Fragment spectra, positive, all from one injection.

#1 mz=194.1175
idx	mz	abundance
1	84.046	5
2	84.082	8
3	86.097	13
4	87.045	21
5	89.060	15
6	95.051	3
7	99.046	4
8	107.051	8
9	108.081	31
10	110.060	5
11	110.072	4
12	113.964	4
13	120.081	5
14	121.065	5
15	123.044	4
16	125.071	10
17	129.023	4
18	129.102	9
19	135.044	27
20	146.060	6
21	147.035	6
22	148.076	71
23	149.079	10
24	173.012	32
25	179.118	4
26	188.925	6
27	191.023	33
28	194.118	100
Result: Ion C11H16NO2+, likely [M+H]+ of C11H15NO2; structure open. A better scan would help confirm this. Confidence 0.78. Observed at 31 s.
Peak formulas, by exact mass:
  86.097 C5H12N+ (C6H4O2 lost)
  87.045 C4H7O2+ (C7H9N lost)
  108.081 C7H10N+ (C4H6O2 lost)
  110.060 C6H8NO+ (C5H8O lost)
  120.081 C8H10N+ (C3H6O2 lost)
  121.065 C8H9O+ (C3H7NO lost)
  123.044 C7H7O2+ (C4H9N lost)
  135.044 C8H7O2+ (C3H9N lost)
  146.060 C9H8NO+ (C2H8O lost)
  148.076 C9H10NO+ (C2H6O lost)
  194.118 precursor

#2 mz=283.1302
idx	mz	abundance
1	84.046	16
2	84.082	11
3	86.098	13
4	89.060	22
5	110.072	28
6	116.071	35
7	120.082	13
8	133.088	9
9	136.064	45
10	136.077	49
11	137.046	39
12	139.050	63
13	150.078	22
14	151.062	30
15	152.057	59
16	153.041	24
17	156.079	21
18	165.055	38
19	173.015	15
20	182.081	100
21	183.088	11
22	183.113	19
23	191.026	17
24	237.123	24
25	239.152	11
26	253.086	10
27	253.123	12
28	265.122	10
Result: Ion C13H19N2O5+, likely [M+H]+ of C13H18N2O5; structure open. Confidence 0.73. Observed at 32 s.
Peak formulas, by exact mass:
  89.060 C4H9O2+ (C9H10N2O3 lost)
  116.071 C5H10NO2+ (C8H9NO3 lost)
  136.064 C7H8N2O+•
  139.050 C6H7N2O2+ (C7H12O3 lost)
  153.041 C7H7NO3+•
  165.055 C9H9O3+ (C4H10N2O2 lost)
  182.081 C9H12NO3+ (C4H7NO2 lost)
  183.113 C9H15N2O2+ (C4H4O3 lost)
  237.123 C12H17N2O3+ (CH2O2 lost)

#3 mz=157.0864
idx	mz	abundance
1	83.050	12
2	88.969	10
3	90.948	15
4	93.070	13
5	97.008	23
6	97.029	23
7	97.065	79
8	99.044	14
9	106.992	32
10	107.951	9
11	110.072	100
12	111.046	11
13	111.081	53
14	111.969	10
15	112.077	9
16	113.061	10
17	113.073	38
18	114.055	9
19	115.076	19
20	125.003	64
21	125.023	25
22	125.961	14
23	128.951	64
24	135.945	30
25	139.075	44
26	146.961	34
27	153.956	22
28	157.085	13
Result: Ion C8H13O3+, likely [M+H]+ of C8H12O3; structure open. Observed at 32 s.

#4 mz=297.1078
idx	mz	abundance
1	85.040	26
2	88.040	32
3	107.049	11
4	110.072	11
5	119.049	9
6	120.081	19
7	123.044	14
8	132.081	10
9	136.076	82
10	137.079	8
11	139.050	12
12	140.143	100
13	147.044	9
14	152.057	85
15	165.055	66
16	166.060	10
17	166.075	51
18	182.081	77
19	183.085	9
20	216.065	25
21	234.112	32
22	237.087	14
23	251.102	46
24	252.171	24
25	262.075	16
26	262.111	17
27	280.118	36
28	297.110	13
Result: Best ion formula, uncertain: C13H17N2O6+. A better scan would help confirm this. Confidence 0.89. Observed at 34 s.
Peak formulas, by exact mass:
  85.040 C3H5N2O+
  88.040 C3H6NO2+
  107.049 C7H7O+ (C6H10N2O5 lost)
  119.049 C8H7O+ (C5H10N2O5 lost)
  120.081 C8H10N+ (C5H7NO6 lost)
  123.044 C7H7O2+ (C6H10N2O4 lost)
  132.081 C9H10N+ (C4H7NO6 lost)
  136.076 C8H10NO+ (C5H7NO5 lost)
  139.050 C6H7N2O2+ (C7H10O4 lost)
  147.044 C9H7O2+ (C4H10N2O4 lost)
  165.055 C9H9O3+ (C4H8N2O3 lost)
  166.075 C8H10N2O2+•
  182.081 C9H12NO3+ (C4H5NO3 lost)
  216.065 C12H10NO3+ (CH7NO3 lost)
  237.087 C11H13N2O4+ (C2H4O2 lost)
  251.102 C12H15N2O4+ (CH2O2 lost)
  297.110 precursor

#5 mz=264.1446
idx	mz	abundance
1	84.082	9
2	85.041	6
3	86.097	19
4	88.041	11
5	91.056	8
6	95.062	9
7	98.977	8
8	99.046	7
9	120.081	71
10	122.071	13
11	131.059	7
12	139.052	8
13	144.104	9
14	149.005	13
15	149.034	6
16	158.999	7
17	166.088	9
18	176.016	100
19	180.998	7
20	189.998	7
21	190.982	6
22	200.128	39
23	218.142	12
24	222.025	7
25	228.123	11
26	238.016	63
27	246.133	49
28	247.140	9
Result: Neutral losses: H2O to 246.133, 2 H2O to 228.123, CH2O2 + H2O to 200.128. Fragments with one fitting formula: 122.071 C6H8N3+, 86.097 C5H12N+. Observed at 34 s.

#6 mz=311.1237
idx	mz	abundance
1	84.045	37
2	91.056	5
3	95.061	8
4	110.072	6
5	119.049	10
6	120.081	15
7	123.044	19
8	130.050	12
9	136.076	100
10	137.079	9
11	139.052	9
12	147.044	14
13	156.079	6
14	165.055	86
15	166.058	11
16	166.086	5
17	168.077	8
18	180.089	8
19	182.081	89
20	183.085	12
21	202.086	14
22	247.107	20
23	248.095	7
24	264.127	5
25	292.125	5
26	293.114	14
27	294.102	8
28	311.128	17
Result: [M+H]+ of C14H18N2O6, probably Glutamyltyrosine, NC(CCC(=O)NC(Cc1ccc(O)cc1)C(=O)O)C(=O)O. Class: Carboxylic acids and derivatives. Confidence 0.86. Observed at 35 s.
Possible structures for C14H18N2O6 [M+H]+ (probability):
  Glutamyltyrosine, NC(CCC(=O)NC(Cc1ccc(O)cc1)C(=O)O)C(=O)O: 86%
  none of these: 14%
Peak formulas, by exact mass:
  84.045 C4H6NO+
  95.061 C5H7N2+
  119.049 C8H7O+ (C6H12N2O5 lost)
  120.081 C8H10N+ phenylalanine immonium
  123.044 C7H7O2+ (C7H12N2O4 lost)
  130.050 C5H8NO3+ from *C(=O)CCC(N)C(=O)O
  136.076 C8H10NO+ tyrosine immonium
  147.044 C9H7O2+ (C5H12N2O4 lost)
  165.055 C9H9O3+ from *C(Cc1ccc(O)cc1)C(=O)O
  166.086 C9H12NO2+ (C5H7NO4 lost)
  182.081 C9H12NO3+ from *NC(Cc1ccc(O)cc1)C(=O)O
  202.086 C12H12NO2+ (C2H7NO4 lost)
  247.107 C13H15N2O3+ (CH2O2 + H2O lost)
  293.114 C14H17N2O5+ (H2O lost)

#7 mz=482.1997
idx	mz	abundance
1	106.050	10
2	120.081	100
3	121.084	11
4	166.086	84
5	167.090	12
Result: Fragments with one fitting formula: 120.081 C8H10N+, 106.050 C3H8NO3+. Observed at 36 s.

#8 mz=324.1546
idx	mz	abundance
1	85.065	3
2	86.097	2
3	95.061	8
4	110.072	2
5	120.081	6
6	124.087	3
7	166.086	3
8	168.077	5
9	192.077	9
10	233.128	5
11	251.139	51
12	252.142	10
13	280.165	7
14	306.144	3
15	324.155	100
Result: Best ion formula, uncertain: C15H22N3O5+. This ion alone may not settle the call. Confidence 0.57. Observed at 37 s.
Peak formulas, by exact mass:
  85.065 C5H9O+
  86.097 C5H12N+
  95.061 C5H7N2+
  110.072 C5H8N3+
  120.081 C8H10N+
  124.087 C6H10N3+
  166.086 C9H12NO2+ (C6H10N2O3 lost)
  168.077 C7H10N3O2+ (C8H12O3 lost)
  192.077 C9H10N3O2+ (C6H12O3 lost)
  233.128 C13H17N2O2+ (C2H5NO3 lost)
  251.139 C13H19N2O3+ (C2H3NO2 lost)
  280.165 C14H22N3O3+ (CO2 lost)
  306.144 C15H20N3O4+ (H2O lost)
  324.155 precursor

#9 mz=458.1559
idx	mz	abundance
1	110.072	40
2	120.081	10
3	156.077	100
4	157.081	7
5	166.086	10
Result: Fragments with one fitting formula: 156.077 C6H10N3O2+, 120.081 C8H10N+. Observed at 37 s.

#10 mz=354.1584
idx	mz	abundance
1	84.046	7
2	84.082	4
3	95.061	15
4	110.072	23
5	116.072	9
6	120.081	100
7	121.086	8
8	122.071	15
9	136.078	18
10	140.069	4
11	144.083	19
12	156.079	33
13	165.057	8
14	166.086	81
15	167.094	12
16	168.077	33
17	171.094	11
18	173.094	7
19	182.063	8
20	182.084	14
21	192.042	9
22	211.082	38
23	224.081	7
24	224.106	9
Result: Fragments with one fitting formula: 168.077 C7H10N3O2+, 122.071 C6H8N3+, 120.081 C8H10N+, 95.061 C5H7N2+. Observed at 37 s.

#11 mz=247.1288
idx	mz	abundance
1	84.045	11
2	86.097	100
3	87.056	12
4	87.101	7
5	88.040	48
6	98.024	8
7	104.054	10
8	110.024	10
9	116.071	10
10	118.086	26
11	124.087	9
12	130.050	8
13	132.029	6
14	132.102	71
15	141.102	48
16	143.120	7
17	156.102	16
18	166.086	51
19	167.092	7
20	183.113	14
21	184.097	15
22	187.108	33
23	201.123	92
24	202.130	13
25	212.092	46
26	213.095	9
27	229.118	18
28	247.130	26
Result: Ion C10H19N2O5+, likely [M+H]+ of C10H18N2O5; structure open. Class: Carboxylic acids and derivatives. Confidence 0.98. Observed at 37 s.
Possible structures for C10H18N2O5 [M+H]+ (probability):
  aspartylleucine, CC(C)CC(NC(=O)C(N)CC(=O)O)C(=O)O: 30%
  Asp-Ile, CCC(C)C(NC(=O)C(N)CC(=O)O)C(=O)O: 23%
  none of these: 47%
Peak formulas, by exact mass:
  84.045 C4H6NO+ (C6H13NO4 lost)
  86.097 C5H12N+ (C5H7NO5 lost)
  87.056 C3H7N2O+ (C7H12O4 lost)
  88.040 C3H6NO2+ (C7H13NO3 lost)
  98.024 C4H4NO2+ (C6H15NO3 lost)
  110.024 C5H4NO2+ (C5H15NO3 lost)
  116.071 C5H10NO2+ (C5H9NO3 lost)
  118.086 C5H12NO2+ (C5H7NO3 lost)
  130.050 C5H8NO3+ (C5H11NO2 lost)
  132.029 C4H6NO4+ (C6H13NO lost)
  132.102 C6H14NO2+ (C4H5NO3 lost)
  141.102 C7H13N2O+ (C3H6O4 lost)
  156.102 C8H14NO2+ (C2H5NO3 lost)
  166.086 C9H12NO2+ (CH7NO3 lost)
  183.113 C9H15N2O2+ (CH2O2 + H2O lost)
  184.097 C9H14NO3+ (CH5NO2 lost)
  187.108 C8H15N2O3+ (C2H4O2 lost)
  201.123 C9H17N2O3+ (CH2O2 lost)
  212.092 C10H14NO4+ (H2O + NH3 lost)
  229.118 C10H17N2O4+ (H2O lost)
  247.130 precursor

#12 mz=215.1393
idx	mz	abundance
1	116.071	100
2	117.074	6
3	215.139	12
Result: Best ion formula, uncertain: C10H19N2O3+. Confidence 0.65. Observed at 39 s.
Peak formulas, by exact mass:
  116.071 C5H10NO2+ (C5H9NO lost)
  215.139 precursor

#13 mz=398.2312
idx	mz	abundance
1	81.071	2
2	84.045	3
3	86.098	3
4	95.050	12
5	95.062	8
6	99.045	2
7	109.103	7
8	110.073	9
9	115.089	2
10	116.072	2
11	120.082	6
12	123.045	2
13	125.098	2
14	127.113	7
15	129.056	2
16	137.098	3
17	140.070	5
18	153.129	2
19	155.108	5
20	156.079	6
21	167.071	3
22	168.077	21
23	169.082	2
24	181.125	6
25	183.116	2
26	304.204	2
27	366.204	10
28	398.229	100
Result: Fragments with one fitting formula: 168.077 C7H10N3O2+, 167.071 C9H11O3+, 95.050 C6H7O+. Observed at 42 s.

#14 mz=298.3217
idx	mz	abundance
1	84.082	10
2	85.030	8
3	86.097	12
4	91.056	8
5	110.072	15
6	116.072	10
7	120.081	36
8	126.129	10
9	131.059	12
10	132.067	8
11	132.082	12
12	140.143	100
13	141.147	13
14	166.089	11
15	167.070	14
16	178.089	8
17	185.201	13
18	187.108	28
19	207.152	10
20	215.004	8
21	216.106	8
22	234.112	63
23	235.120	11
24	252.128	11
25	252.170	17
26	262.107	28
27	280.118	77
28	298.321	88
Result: Fragments with one fitting formula: 140.143 C9H18N+, 86.097 C5H12N+. Observed at 43 s.

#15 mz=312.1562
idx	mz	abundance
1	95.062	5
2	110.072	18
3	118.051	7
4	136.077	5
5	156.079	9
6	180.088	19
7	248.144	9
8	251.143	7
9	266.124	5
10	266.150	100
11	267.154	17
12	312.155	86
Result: Tentative formulas, best first: C14H22N3O5+, score 0.11. Observed at 46 s.

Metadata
Source: Homo sapiens
Mass spectrometer: Q Exactive
Preparation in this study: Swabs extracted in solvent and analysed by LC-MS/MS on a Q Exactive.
Sample: material: skin swab
Study: MS Group 3 through 3
